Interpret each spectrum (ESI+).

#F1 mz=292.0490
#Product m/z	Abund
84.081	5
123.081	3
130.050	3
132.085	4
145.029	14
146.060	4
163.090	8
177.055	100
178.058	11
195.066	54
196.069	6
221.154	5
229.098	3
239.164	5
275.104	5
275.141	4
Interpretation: Tentative composition C10H14NO7S+. Some main peaks are unassigned, so the spectrum may be mixed. Retention 2.1 min.

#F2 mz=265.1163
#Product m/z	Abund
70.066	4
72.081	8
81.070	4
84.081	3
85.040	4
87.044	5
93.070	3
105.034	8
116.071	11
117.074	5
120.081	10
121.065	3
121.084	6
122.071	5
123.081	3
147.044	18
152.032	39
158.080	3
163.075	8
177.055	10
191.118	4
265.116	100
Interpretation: Ion C11H18N2NaO4+, likely [M+Na]+ of C11H18N2O4; structure open. Likely class: Carboxylic acids and derivatives. This ion alone may not settle the call. Retention 2.1 min.
Peak assignments: m/z 265.116 C11H18N2NaO4+ (precursor); m/z 191.118 C11H15N2O+ loss of H3NaO3; m/z 177.055 C10H9O3+ loss of CH9N2NaO; m/z 163.075 C10H11O2+; m/z 158.080 C5H13NNaO3+; m/z 152.032 C5H7NNaO3+; m/z 147.044 C9H7O2+; m/z 123.081 C8H11O+; m/z 121.065 C8H9O+; m/z 120.081 C8H10N+; m/z 116.071 C5H10NO2+; m/z 105.034 C7H5O+; m/z 93.070 C7H9+; m/z 87.044 C4H7O2+; m/z 85.040 C3H5N2O+; m/z 84.081 C5H10N+; m/z 81.070 C6H9+; m/z 72.081 C4H10N+; m/z 70.066 C4H8N+

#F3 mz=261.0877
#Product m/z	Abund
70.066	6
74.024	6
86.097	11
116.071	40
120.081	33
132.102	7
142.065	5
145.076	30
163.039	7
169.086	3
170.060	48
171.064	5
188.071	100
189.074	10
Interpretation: [M+H]+ of C13H12N2O4; best candidate, uncertain: O=C(O)C1Cc2c([nH]c3ccccc23)C(C(=O)O)N1. Retention 2.0 min.
Candidates for C13H12N2O4 [M+H]+, with the chance of each: O=C(O)C1Cc2c([nH]c3ccccc23)C(C(=O)O)N1, p=53%; O=CC(=O)NC(Cc1c[nH]c2ccccc12)C(=O)O (in silico), p=3%; other, p=44%
Peak assignments: m/z 188.071 C11H10NO2+ loss of C2H3NO2; m/z 170.060 C11H8NO+ loss of C2H5NO3; m/z 163.039 C9H7O3+ loss of C4H6N2O; m/z 145.076 C9H9N2+; m/z 142.065 C10H8N+; m/z 120.081 C8H10N+; m/z 74.024 C2H4NO2+; m/z 70.066 C4H8N+

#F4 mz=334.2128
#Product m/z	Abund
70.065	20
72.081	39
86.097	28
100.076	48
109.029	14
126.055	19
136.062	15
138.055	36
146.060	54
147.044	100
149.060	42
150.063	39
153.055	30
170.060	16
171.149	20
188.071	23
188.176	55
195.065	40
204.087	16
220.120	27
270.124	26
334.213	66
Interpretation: Ion C18H28N3O3+, likely [M+H]+ of C18H27N3O3; structure open. Retention 2.1 min.
Candidates for C18H27N3O3 [M+H]+, with the chance of each: CC(=O)NCCCNCCCCNC(=O)C=Cc1ccc(O)cc1 (in silico), p=12%; other, p=88%
Peak assignments: m/z 334.213 C18H28N3O3+ (precursor); m/z 188.176 C9H22N3O+; m/z 188.071 C11H10NO2+; m/z 171.149 C9H19N2O+; m/z 170.060 C11H8NO+; m/z 153.055 C8H9O3+; m/z 149.060 C9H9O2+; m/z 147.044 C9H7O2+; m/z 146.060 C9H8NO+; m/z 138.055 C7H8NO2+; m/z 126.055 C6H8NO2+; m/z 109.029 C6H5O2+; m/z 100.076 C5H10NO+; m/z 86.097 C5H12N+; m/z 72.081 C4H10N+; m/z 70.065 C4H8N+

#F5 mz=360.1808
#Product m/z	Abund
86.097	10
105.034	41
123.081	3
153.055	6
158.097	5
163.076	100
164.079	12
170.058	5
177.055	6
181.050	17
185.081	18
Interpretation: [M+NH4]+ of C20H22O5; best candidate, uncertain: Di(propylene glycol) dibenzoate, CC(COCC(C)OC(=O)c1ccccc1)OC(=O)c1ccccc1. Retention 2.0 min.
Candidates for C20H22O5 [M+NH4]+, with the chance of each: Di(propylene glycol) dibenzoate, CC(COCC(C)OC(=O)c1ccccc1)OC(=O)c1ccccc1, p=57%; 3-(3-benzoyloxypropoxy)propyl benzoate, O=C(OCCCOCCCOC(=O)c1ccccc1)c1ccccc1, p=11%; 2-(2-benzoyloxypropoxy)propyl benzoate, CC(COC(=O)c1ccccc1)OCC(C)OC(=O)c1ccccc1, p=11%; other, p=21%
Peak assignments: m/z 185.081 C9H13O4+; m/z 181.050 C9H9O4+; m/z 177.055 C10H9O3+; m/z 163.076 C10H11O2+; m/z 158.097 C11H12N+; m/z 153.055 C8H9O3+; m/z 105.034 C7H5O+

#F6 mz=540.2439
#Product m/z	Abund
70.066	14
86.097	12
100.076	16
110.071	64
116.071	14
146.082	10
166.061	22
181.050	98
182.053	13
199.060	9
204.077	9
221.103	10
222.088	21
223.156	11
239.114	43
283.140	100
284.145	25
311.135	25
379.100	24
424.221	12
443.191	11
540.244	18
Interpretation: Ion C25H35N5NaO7+, likely [M+Na]+ of C25H35N5O7; structure open. A better scan would help confirm this. Retention 2.1 min.
Candidates for C25H35N5O7 [M+Na]+, with the chance of each: O=C1CCC(C(=O)N2CCCC2C(=O)N2CCCC2C(=O)N2CCCC2C(=O)N2CCCC2C(=O)O)N1 (in silico), p=14%; other, p=86%
Peak assignments: m/z 540.244 C25H35N5NaO7+ (precursor); m/z 443.191 C20H28N4NaO6+ loss of C5H7NO; m/z 311.135 C13H19N4O5+; m/z 283.140 C12H19N4O4+; m/z 239.114 C10H15N4O3+; m/z 223.156 C11H19N4O+; m/z 222.088 C10H12N3O3+; m/z 204.077 C10H10N3O2+; m/z 199.060 C9H11O5+; m/z 166.061 C7H8N3O2+; m/z 146.082 C6H12NO3+; m/z 116.071 C5H10NO2+; m/z 110.071 C5H8N3+; m/z 100.076 C5H10NO+; m/z 86.097 C5H12N+; m/z 70.066 C4H8N+

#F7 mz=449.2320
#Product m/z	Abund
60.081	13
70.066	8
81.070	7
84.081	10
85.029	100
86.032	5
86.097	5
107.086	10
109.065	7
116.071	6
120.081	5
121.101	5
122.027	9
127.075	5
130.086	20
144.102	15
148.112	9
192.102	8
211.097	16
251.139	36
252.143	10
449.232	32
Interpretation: Tentative formulas, best first: C20H37N2O7S+ (100% of fragment height). If C20H37N2O7S+: main product ions: 251.139 C13H19N2O3+, 211.097 C11H15O4+, 192.102 C11H14NO2+, 148.112 C10H14N+, 144.102 C7H14NO2+, 130.086 C6H12NO2+, 127.075 C7H11O2+, 122.027 C3H8NO2S+, 121.101 C9H13+, 120.081 C8H10N+, 116.071 C5H10NO2+, 109.065 C7H9O+, 107.086 C8H11+, 86.097 C5H12N+, 85.029 C4H5O2+, 84.081 C5H10N+, 81.070 C6H9+, 70.066 C4H8N+, 60.081 C3H10N+. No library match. Retention 2.0 min.

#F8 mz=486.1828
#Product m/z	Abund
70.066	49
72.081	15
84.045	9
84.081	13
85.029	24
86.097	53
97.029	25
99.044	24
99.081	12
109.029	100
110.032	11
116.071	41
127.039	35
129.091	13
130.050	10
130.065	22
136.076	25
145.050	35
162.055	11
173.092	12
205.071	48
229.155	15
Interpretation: Tentative composition C18H32NO14+. Retention 2.0 min.
Peak assignments: m/z 205.071 C8H13O6+; m/z 162.055 C9H8NO2+; m/z 145.050 C6H9O4+; m/z 129.091 C7H13O2+; m/z 127.039 C6H7O3+; m/z 109.029 C6H5O2+; m/z 99.081 C6H11O+; m/z 99.044 C5H7O2+; m/z 97.029 C5H5O2+; m/z 85.029 C4H5O2+

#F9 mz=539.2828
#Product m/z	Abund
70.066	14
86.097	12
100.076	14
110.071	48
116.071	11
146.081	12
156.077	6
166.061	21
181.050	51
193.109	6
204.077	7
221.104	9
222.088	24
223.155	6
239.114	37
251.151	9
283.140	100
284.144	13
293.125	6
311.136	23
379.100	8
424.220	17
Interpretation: Tentative composition C24H39N6O8+. Retention 2.1 min.
Peak assignments: m/z 424.220 C19H30N5O6+; m/z 311.136 C13H19N4O5+; m/z 293.125 C13H17N4O4+; m/z 283.140 C12H19N4O4+; m/z 251.151 C12H19N4O2+; m/z 239.114 C10H15N4O3+; m/z 223.155 C11H19N4O+; m/z 222.088 C10H12N3O3+; m/z 221.104 C10H13N4O2+; m/z 204.077 C10H10N3O2+; m/z 193.109 C9H13N4O+; m/z 181.050 C9H9O4+; m/z 166.061 C7H8N3O2+; m/z 156.077 C6H10N3O2+; m/z 146.081 C6H12NO3+; m/z 116.071 C5H10NO2+; m/z 110.071 C5H8N3+; m/z 100.076 C5H10NO+; m/z 86.097 C5H12N+; m/z 70.066 C4H8N+

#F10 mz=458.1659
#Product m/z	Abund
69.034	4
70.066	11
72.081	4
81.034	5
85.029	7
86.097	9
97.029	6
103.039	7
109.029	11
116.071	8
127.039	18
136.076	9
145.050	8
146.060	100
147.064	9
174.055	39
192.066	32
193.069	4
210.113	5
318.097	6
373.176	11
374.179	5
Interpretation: Tentative composition C20H28NO11+. Retention 2.0 min.
Peak assignments: m/z 210.113 C11H16NO3+; m/z 192.066 C10H10NO3+; m/z 174.055 C10H8NO2+; m/z 146.060 C9H8NO+; m/z 145.050 C6H9O4+; m/z 136.076 C8H10NO+; m/z 127.039 C6H7O3+; m/z 116.071 C5H10NO2+; m/z 109.029 C6H5O2+; m/z 103.039 C4H7O3+; m/z 97.029 C5H5O2+; m/z 86.097 C5H12N+; m/z 85.029 C4H5O2+; m/z 81.034 C5H5O+; m/z 72.081 C4H10N+; m/z 70.066 C4H8N+; m/z 69.034 C4H5O+

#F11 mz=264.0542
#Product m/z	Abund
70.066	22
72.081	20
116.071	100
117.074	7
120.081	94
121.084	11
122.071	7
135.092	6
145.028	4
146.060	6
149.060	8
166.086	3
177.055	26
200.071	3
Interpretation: Tentative composition C9H14NO6S+. This ion alone may not settle the call. Retention 2.0 min.

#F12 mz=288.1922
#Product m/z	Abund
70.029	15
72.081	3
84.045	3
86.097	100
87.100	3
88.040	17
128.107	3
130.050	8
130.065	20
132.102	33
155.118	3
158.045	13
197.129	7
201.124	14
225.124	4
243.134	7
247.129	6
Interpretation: Tentative composition C13H26N3O4+. Likely class: Carboxylic acids and derivatives. Retention 2.1 min.
Peak assignments: m/z 243.134 C11H19N2O4+ loss of C2H7N; m/z 225.124 C11H17N2O3+ loss of C2H9NO; m/z 201.124 C9H17N2O3+ loss of C4H9NO; m/z 197.129 C10H17N2O2+ loss of C3H9NO2; m/z 158.045 C6H8NO4+; m/z 132.102 C6H14NO2+; m/z 130.065 C9H8N+; m/z 130.050 C5H8NO3+; m/z 88.040 C3H6NO2+; m/z 86.097 C5H12N+; m/z 70.029 C3H4NO+

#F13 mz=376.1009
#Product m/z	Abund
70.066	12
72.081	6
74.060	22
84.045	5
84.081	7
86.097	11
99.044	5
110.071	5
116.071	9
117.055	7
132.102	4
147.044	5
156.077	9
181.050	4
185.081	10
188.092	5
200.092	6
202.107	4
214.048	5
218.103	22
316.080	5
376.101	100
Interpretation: Precursor loses C2H4O2 to 316.080, C6H10O5 to 214.048. By mass alone: 156.077 C6H10N3O2+, 132.102 C6H14NO2+, 117.055 C5H9O3+, 116.071 C5H10NO2+, 110.071 C5H8N3+, 99.044 C5H7O2+, 86.097 C5H12N+, 84.081 C5H10N+, 84.045 C4H6NO+, 74.060 C3H8NO+, 72.081 C4H10N+, 70.066 C4H8N+. Tentative formulas, best first: C16H19NNaO8+ (90% of fragment height). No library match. Retention 2.0 min.

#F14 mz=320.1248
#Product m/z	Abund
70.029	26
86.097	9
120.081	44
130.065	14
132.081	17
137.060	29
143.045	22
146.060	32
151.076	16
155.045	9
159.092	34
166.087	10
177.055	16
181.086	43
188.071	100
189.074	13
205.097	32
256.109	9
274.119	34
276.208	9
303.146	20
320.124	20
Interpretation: Tentatively aspartyltryptophan, NC(CC(=O)O)C(=O)NC(Cc1c[nH]c2ccccc12)C(=O)O or a related isomer (C15H17N3O5, [M+H]+). Likely class: Carboxylic acids and derivatives. Retention 2.0 min.
Candidates for C15H17N3O5 [M+H]+, with the chance of each: aspartyltryptophan, NC(CC(=O)O)C(=O)NC(Cc1c[nH]c2ccccc12)C(=O)O, p=6%; NC(CC(=O)NC(Cc1c[nH]c2ccccc12)C(=O)O)C(=O)O, p=4%; other, p=90%
Peak assignments: m/z 320.124 C15H18N3O5+ (precursor); m/z 274.119 C14H16N3O3+ loss of CH2O2; m/z 256.109 C14H14N3O2+ loss of CH2O2 + H2O; m/z 205.097 C11H13N2O2+; m/z 188.071 C11H10NO2+; m/z 181.086 C10H13O3+; m/z 177.055 C10H9O3+; m/z 166.087 C9H12NO2+; m/z 159.092 C10H11N2+; m/z 155.045 C6H7N2O3+; m/z 151.076 C9H11O2+; m/z 146.060 C9H8NO+; m/z 143.045 C5H7N2O3+; m/z 137.060 C8H9O2+; m/z 132.081 C9H10N+; m/z 130.065 C9H8N+; m/z 120.081 C8H10N+; m/z 86.097 C5H12N+; m/z 70.029 C3H4NO+

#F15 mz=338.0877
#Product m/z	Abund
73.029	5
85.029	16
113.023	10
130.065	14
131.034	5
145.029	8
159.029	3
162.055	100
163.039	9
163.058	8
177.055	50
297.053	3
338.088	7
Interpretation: Tentative composition C15H16NO8+. Likely class: Organooxygen compounds. Retention 2.1 min.
Peak assignments: m/z 338.088 C15H16NO8+ (precursor); m/z 177.055 C10H9O3+; m/z 163.039 C9H7O3+; m/z 162.055 C9H8NO2+; m/z 145.029 C9H5O2+; m/z 131.034 C5H7O4+; m/z 130.065 C9H8N+; m/z 113.023 C5H5O3+; m/z 85.029 C4H5O2+; m/z 73.029 C3H5O2+

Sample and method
Organism: Mus musculus
Instrument: Q Exactive
Preparation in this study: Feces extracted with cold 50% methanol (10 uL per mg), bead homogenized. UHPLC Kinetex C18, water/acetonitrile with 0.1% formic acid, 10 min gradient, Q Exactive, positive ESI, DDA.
Material: feces
Method: C18 positive mode DDA Q Exactive
Project: Maternal Infant Mouse Antibiotics
